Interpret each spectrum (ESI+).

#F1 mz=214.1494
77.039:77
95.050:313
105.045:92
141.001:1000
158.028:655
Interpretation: No annotation. The spectrum may be mixed. Elutes at 49 s. Collision energy 30.

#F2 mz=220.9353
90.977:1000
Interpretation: Likely inorganic or metal-containing ion. Confidence 0.65. Elutes at 51 s. Collision energy 30.

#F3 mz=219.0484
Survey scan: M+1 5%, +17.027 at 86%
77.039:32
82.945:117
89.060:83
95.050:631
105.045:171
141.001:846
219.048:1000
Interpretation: Likely Diphenylsulfone, O=S(=O)(c1ccccc1)c1ccccc1 (C12H10O2S, [M+H]+). Confidence 0.89. Elutes at 50 s. Collision energy 30.
Possible structures for C12H10O2S [M+H]+ (probability): 0.89 Diphenylsulfone, O=S(=O)(c1ccccc1)c1ccccc1; 0.11 not listed
Annotated peaks: 95.050 C6H7O+; 141.001 C6H5O2S+; 219.048 C12H11O2S+ (precursor)

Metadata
Species: Homo sapiens
Mass spectrometer: Thermo Q Exactive Plus Orbitrap
This injection: time: time point 19; method: CSH, positive mode; material: jejunum lumen supernatant; factor: Time point 19
Title: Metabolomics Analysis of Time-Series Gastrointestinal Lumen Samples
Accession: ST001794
